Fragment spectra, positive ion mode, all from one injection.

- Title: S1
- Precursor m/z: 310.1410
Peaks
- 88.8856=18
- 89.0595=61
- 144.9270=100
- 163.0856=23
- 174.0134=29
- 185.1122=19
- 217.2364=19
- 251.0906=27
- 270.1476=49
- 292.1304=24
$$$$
Precursor loses H2O to 292.1304. Small ions: 89.0595 C4H9O2+.

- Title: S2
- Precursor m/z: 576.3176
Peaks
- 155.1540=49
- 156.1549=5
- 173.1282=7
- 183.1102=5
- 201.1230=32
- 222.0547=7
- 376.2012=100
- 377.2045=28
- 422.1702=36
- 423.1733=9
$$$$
Small ions: 173.1282 C8H17N2O2+, 155.1540 C9H19N2+. Ranked ion formulas (unconfirmed): C32H42N5O5+, score 0.10.

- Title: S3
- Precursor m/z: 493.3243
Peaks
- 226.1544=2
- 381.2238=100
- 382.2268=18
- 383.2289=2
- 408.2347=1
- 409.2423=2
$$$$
Ranked ion formulas (unconfirmed): C31H45N2OS+, score 0.17.

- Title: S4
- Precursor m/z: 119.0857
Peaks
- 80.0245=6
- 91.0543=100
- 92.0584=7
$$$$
Ion formula probably C9H11+. Confidence 0.54.
Assigned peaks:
91.0543: C7H7+ loss of C2H4

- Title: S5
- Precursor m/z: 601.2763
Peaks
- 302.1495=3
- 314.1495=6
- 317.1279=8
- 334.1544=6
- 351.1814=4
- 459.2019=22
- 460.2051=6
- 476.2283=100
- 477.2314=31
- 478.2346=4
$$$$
C32H37N6O6+; most likely C32H36N6O6 as [M+H]+. No structure assigned. Confidence 0.74.
Assigned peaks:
476.2283: C26H30N5O4+
459.2019: C26H27N4O4+
351.1814: C20H23N4O2+
334.1544: C20H20N3O2+
317.1279: C20H17N2O2+
314.1495: C17H20N3O3+

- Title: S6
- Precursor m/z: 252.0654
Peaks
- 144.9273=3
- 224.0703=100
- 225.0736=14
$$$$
Ion formula probably C15H10NO3+. Confidence 0.83.
Assigned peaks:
224.0703: C14H10NO2+ loss of CO

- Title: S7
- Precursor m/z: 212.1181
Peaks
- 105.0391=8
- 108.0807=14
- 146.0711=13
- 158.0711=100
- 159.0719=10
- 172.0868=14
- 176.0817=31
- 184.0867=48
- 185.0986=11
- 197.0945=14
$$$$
C13H14N3+; most likely C13H13N3 as [M+H]+. No structure assigned. Confidence 0.87.
Assigned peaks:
197.0945: C12H11N3+•
184.0867: C11H10N3+ loss of C2H4
172.0868: C10H10N3+ loss of C3H4
158.0711: C9H8N3+ loss of C4H6
146.0711: C8H8N3+ loss of C5H6
108.0807: C7H10N+
Chance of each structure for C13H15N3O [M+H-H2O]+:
0.12 1-quinoxalin-2-ylpiperidin-3-ol, OC1CCCN(c2cnc3ccccc3n2)C1
0.88 none of these

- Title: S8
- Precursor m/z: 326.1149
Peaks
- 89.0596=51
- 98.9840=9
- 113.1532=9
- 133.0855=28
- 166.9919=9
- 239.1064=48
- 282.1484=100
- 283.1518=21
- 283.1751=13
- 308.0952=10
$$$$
Small ions: 133.0855 C6H13O3+, 89.0596 C4H9O2+.

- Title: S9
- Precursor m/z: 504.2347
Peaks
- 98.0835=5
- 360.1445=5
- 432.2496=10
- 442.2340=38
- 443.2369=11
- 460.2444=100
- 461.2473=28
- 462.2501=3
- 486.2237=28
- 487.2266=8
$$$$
Ion formula probably C28H35NNaO6+. Confidence 0.71.
Assigned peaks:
486.2237: C28H33NNaO5+ loss of H2O
460.2444: C27H35NNaO4+ loss of CO2
442.2340: C27H33NNaO3+ loss of CH2O3
432.2496: C26H35NNaO3+ loss of C2O3
360.1445: C19H22NO6+

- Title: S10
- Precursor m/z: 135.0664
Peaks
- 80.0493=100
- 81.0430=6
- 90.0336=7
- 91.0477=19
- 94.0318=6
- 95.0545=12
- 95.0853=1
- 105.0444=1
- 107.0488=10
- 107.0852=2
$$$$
[M+H]+ of C6H6N4; best candidate, uncertain: 1-aminobenzotriazole, Nn1nnc2ccccc21. Confidence 0.66.
Assigned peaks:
80.0493: C5H6N+ loss of CHN3
Chance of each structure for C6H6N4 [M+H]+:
0.66 1-aminobenzotriazole, Nn1nnc2ccccc21
0.34 none of these

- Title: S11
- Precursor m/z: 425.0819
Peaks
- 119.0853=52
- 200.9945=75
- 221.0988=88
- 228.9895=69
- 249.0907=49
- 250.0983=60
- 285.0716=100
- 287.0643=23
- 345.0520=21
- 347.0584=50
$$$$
Small ions: 119.0853 C9H11+.

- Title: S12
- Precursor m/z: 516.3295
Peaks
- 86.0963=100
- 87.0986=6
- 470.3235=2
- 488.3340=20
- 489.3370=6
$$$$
Precursor loses CO to 488.3340. Small ions: 86.0963 C5H12N+. Ranked ion formulas (unconfirmed): C23H51NO9P+, score 0.19; C28H47NNaO6+, score 0.09.

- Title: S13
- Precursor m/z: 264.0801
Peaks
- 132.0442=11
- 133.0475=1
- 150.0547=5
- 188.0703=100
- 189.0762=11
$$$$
Ranked ion formulas (unconfirmed): C12H14N3O2S+, score 0.84. If right, neutral C12H13N3O2S, [M+H]+. Assuming C12H14N3O2S+: peaks explained: 188.0703 C11H10NO2+, 150.0547 C8H8NO2+, 132.0442 C8H6NO+.

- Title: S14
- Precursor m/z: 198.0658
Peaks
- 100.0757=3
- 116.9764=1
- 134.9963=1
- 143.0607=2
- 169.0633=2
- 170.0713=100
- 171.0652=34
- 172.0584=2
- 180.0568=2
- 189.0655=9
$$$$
C11H8N3O+; most likely C11H7N3O as [M+H]+. No structure assigned. Confidence 0.85.
Assigned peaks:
170.0713: C10H8N3+ loss of CO

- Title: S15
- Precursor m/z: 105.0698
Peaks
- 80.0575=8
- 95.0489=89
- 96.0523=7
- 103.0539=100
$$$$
The ion is C8H9+.

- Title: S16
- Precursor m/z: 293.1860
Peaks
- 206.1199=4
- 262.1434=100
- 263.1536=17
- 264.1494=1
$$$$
C16H25N2O3+; most likely C16H24N2O3 as [M+H]+. No structure assigned. Confidence 0.81.
Assigned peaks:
262.1434: C15H20NO3+ loss of CH5N

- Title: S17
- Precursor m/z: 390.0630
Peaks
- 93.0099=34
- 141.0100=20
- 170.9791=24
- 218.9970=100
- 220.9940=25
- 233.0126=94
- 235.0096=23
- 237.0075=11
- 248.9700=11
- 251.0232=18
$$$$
No annotation.

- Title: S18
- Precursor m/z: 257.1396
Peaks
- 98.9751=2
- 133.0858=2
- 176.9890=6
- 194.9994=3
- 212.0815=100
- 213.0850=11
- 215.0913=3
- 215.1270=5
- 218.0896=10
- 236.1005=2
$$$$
Ion formula probably C14H17N4O+. Another ion of the same compound would help confirm this. Confidence 0.88.
Assigned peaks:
212.0815: C12H10N3O+ loss of C2H7N

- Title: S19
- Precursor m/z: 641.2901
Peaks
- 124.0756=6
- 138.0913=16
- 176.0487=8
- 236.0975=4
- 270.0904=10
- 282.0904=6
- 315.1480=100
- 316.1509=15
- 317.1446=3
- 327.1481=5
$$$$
Small ions: 138.0913 C8H12NO+, 124.0756 C7H10NO+.

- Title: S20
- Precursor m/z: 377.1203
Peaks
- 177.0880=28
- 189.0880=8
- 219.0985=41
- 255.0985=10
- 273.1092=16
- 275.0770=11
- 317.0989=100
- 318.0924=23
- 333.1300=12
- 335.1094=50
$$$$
Ion formula probably C17H22NaO8+. Confidence 0.75.
Assigned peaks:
335.1094: C15H20NaO7+ loss of C2H2O
333.1300: C16H22NaO6+ loss of CO2
317.0989: C15H18NaO6+ loss of C2H4O2
273.1092: C14H18NaO4+
255.0985: C14H16NaO3+
219.0985: C11H16NaO3+
189.0880: C10H14NaO2+
177.0880: C9H14NaO2+

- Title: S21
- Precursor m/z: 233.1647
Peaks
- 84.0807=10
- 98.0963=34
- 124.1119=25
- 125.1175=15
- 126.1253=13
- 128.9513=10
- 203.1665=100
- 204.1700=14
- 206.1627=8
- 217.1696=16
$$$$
C14H21N2O+; most likely C14H20N2O as [M+H]+. No structure assigned.

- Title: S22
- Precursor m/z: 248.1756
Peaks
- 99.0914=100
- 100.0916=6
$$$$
Ion formula probably C14H22N3O+. Class: Carboxylic acids and derivatives. Confidence 0.55.
Assigned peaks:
99.0914: C5H11N2+
Chance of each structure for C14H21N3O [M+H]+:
0.41 N-(2,6-dimethylphenyl)-2-piperazin-1-ylacetamide, Cc1cccc(C)c1NC(=O)CN1CCNCC1
0.59 none of these

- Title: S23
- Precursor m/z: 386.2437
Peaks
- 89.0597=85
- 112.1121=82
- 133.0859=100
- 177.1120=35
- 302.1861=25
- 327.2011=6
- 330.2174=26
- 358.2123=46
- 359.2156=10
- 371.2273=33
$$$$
Ion formula probably C22H32N3O3+. Confidence 0.59.
Assigned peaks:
358.2123: C20H28N3O3+ loss of C2H4
330.2174: C19H28N3O2+ loss of C3H4O
302.1861: C17H24N3O2+ loss of C5H8O
112.1121: C7H14N+

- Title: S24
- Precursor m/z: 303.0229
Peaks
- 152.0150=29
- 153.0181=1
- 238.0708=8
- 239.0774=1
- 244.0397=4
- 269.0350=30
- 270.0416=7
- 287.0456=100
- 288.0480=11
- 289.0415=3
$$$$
Ion formula probably C10H7N8S2+. Some main peaks are unassigned, so the spectrum may be mixed.

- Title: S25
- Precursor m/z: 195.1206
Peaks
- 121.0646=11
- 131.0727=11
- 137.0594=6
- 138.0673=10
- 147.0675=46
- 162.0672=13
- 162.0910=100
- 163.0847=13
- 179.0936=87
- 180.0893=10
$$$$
C11H16NO2+; most likely C11H15NO2 as [M+H]+. No structure assigned. The selected precursor is its M+1 isotope peak. Confidence 0.79.

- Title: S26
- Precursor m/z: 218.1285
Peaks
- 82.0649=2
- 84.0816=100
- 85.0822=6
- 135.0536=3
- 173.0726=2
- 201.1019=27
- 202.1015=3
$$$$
[M+H]+ of C12H15N3O, probably 3-piperidin-4-yl-1H-benzimidazol-2-one, O=c1[nH]c2ccccc2n1C1CCNCC1. Confidence 0.72.
Assigned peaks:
201.1019: C12H13N2O+ loss of NH3
84.0816: C5H10N+ tetrahydropyridinium (piperidine type)
Chance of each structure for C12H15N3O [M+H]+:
0.72 3-piperidin-4-yl-1H-benzimidazol-2-one, O=c1[nH]c2ccccc2n1C1CCNCC1
0.28 none of these

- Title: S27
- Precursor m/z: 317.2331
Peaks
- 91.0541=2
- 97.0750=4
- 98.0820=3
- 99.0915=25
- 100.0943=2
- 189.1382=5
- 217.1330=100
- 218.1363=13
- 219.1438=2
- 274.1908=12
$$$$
Ranked ion formulas (unconfirmed): C18H29N4O+, score 0.76. If right, neutral C18H28N4O, [M+H]+. Assuming C18H29N4O+: fragment formulas: 274.1908 C16H24N3O+, 217.1330 C13H17N2O+, 189.1382 C12H17N2+, 99.0915 C5H11N2+.

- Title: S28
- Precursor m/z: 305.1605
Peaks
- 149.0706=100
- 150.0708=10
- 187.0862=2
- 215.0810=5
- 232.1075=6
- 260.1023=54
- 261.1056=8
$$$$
Precursor loses C2H7N to 260.1023. Ranked ion formulas (unconfirmed): C15H21N4O3+, score 0.74. If right, neutral C15H20N4O3, [M+H]+. Assuming C15H21N4O3+: fragment formulas: 260.1023 C13H14N3O3+, 232.1075 C12H14N3O2+, 215.0810 C12H11N2O2+, 149.0706 C8H9N2O+.

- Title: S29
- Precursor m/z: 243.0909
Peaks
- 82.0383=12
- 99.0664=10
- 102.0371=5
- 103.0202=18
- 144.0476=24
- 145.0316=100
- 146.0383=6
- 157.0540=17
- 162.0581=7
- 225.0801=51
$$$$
C9H15N4O2S+; most likely C9H14N4O2S as [M+H]+. No structure assigned. Confidence 0.76.
Assigned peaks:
225.0801: C9H13N4OS+ loss of H2O
162.0581: C6H12NO2S+ loss of C3H3N3
157.0540: C5H9N4S+ loss of C4H6O2
146.0383: C4H8N3OS+ loss of C5H7NO
145.0316: C6H9O2S+ loss of C3H6N4
144.0476: C6H10NOS+ loss of C3H5N3O
103.0202: C4H7OS+
102.0371: C4H8NS+
Chance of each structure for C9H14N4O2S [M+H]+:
0.16 CN=C(NC#N)NCCSCC(=O)C(C)=O
0.09 CC(=O)C(=O)CSCCN(C)C(N)=NC#N
0.05 CN=C(NC#N)NC(C)SCC(=O)C(C)=O
0.70 none of these

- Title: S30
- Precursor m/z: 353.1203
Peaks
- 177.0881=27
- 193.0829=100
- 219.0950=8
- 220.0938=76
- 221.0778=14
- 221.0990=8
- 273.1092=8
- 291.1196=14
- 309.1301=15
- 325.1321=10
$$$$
Ion formula probably C15H22NaO8+. Confidence 0.59.
Assigned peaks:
309.1301: C14H22NaO6+ loss of CO2
291.1196: C14H20NaO5+ loss of CH2O3
273.1092: C14H18NaO4+ loss of CH4O4
221.0778: C10H14NaO4+
193.0829: C9H14NaO3+
177.0881: C9H14NaO2+
